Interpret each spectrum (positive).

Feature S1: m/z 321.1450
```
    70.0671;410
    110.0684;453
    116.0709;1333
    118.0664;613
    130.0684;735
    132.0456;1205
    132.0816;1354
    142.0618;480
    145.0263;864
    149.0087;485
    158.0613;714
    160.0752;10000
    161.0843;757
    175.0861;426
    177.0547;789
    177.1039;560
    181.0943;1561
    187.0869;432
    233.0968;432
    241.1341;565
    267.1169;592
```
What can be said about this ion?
Ion formula probably C16H21N2O5+. Another ion of the same compound would help confirm this. (p = 0.59). Retention time: 0.8 min.

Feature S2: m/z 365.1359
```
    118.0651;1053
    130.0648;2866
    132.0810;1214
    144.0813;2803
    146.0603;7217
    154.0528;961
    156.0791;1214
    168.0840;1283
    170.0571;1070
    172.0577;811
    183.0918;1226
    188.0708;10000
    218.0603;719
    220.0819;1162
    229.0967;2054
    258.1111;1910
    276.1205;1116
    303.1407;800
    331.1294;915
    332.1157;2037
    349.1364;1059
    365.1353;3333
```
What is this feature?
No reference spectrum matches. Formula candidates: C18H25N2O2S2+ 0.21. By mass alone: 144.0813 C10H10N+, 132.0810 C9H10N+, 130.0648 C9H8N+. Retention time: 0.8 min.

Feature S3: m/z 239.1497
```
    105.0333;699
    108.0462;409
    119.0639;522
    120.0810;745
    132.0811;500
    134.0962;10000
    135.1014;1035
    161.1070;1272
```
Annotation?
Ion formula probably C11H19N4O2+. A better scan would help confirm this. (p = 0.83). Retention time: 1.2 min.

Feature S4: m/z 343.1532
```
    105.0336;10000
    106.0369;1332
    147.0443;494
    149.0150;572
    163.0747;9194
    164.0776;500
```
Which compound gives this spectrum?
Likely Di(propylene glycol) dibenzoate, CC(COCC(C)OC(=O)c1ccccc1)OC(=O)c1ccccc1 or a close isomer (C20H22O5, [M+H]+). Class: Benzene and substituted derivatives. (p = 0.83). Retention time: 1.3 min.
Candidates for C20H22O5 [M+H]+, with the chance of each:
- 30% Di(propylene glycol) dibenzoate, CC(COCC(C)OC(=O)c1ccccc1)OC(=O)c1ccccc1
- 11% 2-(2-benzoyloxypropoxy)propyl benzoate, CC(COC(=O)c1ccccc1)OCC(C)OC(=O)c1ccccc1
- 10% 3-(3-benzoyloxypropoxy)propyl benzoate, O=C(OCCCOCCCOC(=O)c1ccccc1)c1ccccc1
- 9% 2-(1-benzoyloxypropan-2-yloxy)propyl benzoate, CC(COC(=O)c1ccccc1)OC(C)COC(=O)c1ccccc1
- 40% none of these

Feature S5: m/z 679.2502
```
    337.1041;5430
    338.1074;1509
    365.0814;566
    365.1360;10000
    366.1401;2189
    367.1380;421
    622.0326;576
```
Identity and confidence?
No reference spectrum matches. Formula candidates: C38H40NaO10+ 0.22. Retention time: 1.8 min.

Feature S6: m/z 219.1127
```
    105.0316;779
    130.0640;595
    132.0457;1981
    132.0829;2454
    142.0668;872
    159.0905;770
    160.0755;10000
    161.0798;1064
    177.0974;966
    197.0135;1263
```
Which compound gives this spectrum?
Likely formula C12H14N2O2 ([M+H]+, ion C12H15N2O2+). Class: Carboxylic acids and derivatives. A better scan would help confirm this. (p = 0.89). Retention time: 3.1 min.
Candidates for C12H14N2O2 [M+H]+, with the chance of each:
- 36% Cyclo(L-Phe-Ala), CC1NC(=O)C(Cc2ccccc2)NC1=O
- 64% none of these

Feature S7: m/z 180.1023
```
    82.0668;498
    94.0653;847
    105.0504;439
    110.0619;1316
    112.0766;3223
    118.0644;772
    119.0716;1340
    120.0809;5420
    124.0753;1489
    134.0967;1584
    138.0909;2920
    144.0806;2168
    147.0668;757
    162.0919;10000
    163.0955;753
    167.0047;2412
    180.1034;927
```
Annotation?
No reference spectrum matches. Formula: undetermined. Precursor loses H2O to 162.0919, 2 H2O to 144.0806, C2H2O to 138.0909, C2H4O2 to 120.0809. By mass alone: 134.0967 C9H12N+, 124.0753 C7H10NO+, 120.0809 C8H10N+. Retention time: 3.2 min.

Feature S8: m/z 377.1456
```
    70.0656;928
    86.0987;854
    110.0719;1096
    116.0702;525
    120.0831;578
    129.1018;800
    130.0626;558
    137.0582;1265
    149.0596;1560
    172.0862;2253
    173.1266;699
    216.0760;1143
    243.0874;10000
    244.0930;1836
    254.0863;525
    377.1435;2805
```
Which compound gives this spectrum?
Likely Riboflavin, Cc1cc2nc3c(=O)[nH]c(=O)nc-3n(CC(O)C(O)C(O)CO)c2cc1C (C17H20N4O6, [M+H]+). Class: Pteridines and derivatives. (p = 0.89). Retention time: 3.3 min.
Candidates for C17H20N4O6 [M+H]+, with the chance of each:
- 89% Riboflavin, Cc1cc2nc3c(=O)[nH]c(=O)nc-3n(CC(O)C(O)C(O)CO)c2cc1C
- 11% none of these

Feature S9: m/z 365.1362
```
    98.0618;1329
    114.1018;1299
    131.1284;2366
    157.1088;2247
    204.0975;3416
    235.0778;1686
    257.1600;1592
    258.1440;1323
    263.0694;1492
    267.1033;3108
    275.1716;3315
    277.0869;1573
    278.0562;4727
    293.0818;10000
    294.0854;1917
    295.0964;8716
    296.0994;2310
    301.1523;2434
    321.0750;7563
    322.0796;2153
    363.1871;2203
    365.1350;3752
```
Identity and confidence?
Ion formula probably C20H22NaO5+. Retention time: 3.4 min.

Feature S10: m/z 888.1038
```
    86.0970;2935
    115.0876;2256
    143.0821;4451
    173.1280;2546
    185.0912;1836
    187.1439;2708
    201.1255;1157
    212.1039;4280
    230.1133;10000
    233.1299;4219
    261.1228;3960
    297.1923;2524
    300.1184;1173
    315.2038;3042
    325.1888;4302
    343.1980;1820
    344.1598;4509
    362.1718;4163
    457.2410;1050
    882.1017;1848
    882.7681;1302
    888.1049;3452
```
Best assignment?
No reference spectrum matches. Formula: undetermined. By mass alone: 143.0821 C6H11N2O2+, 86.0970 C5H12N+. Retention time: 4.2 min.

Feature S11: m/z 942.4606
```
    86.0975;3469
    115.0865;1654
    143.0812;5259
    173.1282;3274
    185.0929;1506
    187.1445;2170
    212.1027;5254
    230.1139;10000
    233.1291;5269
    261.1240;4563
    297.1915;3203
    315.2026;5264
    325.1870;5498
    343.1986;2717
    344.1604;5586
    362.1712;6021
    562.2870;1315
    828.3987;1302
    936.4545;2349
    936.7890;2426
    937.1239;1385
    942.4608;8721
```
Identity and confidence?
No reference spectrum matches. Formula: undetermined. By mass alone: 143.0812 C6H11N2O2+, 115.0865 C5H11N2O+. Retention time: 4.2 min.

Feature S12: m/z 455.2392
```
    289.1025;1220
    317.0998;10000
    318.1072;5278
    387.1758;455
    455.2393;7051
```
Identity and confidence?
Ion formula probably C25H36NaO6+. (p = 0.59). Retention time: 6.1 min.

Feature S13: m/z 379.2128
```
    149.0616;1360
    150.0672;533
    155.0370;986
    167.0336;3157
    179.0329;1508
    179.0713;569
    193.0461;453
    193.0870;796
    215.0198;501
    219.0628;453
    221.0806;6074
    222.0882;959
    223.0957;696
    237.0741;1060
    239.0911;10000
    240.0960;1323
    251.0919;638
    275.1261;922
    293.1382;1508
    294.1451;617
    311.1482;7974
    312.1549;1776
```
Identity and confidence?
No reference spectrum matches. Formula candidates: C21H31O6+ 0.14. Retention time: 6.5 min.

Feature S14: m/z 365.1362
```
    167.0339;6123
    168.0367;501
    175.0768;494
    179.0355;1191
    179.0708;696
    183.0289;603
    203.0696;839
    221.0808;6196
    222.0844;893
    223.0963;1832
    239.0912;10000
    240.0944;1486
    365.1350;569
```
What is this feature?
Likely Di(propylene glycol) dibenzoate, CC(COCC(C)OC(=O)c1ccccc1)OC(=O)c1ccccc1 or a close isomer (C20H22O5, [M+Na]+). Another ion of the same compound would help confirm this. (p = 0.73). Retention time: 7.9 min.

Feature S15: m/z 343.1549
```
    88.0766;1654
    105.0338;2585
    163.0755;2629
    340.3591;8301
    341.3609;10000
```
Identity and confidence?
Ion formula C20H23O5+; adduct and structure open. Much of the strong signal is not assigned to this ion. Retention time: 10.0 min.

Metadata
Source given for the study: food fermentation metagenome
Mass spectrometer: maXis
Study design: Untargeted LC-MS/MS metabolomics of commercial and homemade fermented beverages and related liquid foods (beer, wine, kombucha, spirits, kefir and others) from the Global FoodOmics project. Samples differ by product type and there is no experimental intervention.
Preparation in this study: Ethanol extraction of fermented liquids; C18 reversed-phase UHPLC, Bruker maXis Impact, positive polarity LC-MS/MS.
Sample: method: C18 RP-UHPLC, positive mode, maXis Impact; material: Beer; food ontology: grain_fermented; extract: ethanol; setting: beverage
Data set: GFOP - Food - Plate3 fermentedLQ
MassIVE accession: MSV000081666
